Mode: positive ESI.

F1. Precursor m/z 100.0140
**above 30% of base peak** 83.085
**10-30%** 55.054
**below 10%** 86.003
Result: Unassigned. RT 1.8 min.

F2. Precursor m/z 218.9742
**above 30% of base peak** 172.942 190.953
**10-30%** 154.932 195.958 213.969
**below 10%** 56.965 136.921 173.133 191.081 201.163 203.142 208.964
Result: Reads as inorganic or metal-containing ion. RT 1.9 min.

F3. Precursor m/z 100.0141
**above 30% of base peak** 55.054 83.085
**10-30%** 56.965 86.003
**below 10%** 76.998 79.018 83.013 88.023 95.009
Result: Unassigned. RT 1.9 min.

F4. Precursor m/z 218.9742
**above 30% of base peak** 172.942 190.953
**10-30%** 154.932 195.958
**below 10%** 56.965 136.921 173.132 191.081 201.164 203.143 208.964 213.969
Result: Reads as inorganic or metal-containing ion. RT 1.9 min.

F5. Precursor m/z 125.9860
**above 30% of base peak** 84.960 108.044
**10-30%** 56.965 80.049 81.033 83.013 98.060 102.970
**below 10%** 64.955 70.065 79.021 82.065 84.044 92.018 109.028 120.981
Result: Unknown. RT 1.9 min.

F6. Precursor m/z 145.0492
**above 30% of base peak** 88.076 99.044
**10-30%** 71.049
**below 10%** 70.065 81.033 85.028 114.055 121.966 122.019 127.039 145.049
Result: Ion formula C6H9O4+; adduct and structure open. Some main peaks are unassigned, so the spectrum may be mixed. RT 2.0 min.

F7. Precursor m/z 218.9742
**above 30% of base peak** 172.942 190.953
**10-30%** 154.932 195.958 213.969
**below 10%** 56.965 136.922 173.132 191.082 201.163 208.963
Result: Reads as inorganic or metal-containing ion. RT 2.0 min.

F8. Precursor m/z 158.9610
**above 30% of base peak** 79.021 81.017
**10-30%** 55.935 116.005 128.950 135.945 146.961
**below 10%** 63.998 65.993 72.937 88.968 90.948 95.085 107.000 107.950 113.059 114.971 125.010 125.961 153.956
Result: Reads as inorganic or metal-containing ion. RT 2.0 min.

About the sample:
Sample origin: Nicotiana benthamiana
MS platform: Q Exactive
Preparation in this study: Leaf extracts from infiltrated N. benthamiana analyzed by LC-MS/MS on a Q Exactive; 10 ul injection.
Material: leaf
Treatment: cinnamic acid-d6 injection
Genotype: expressing PmSPS1 and PmSPS2
Data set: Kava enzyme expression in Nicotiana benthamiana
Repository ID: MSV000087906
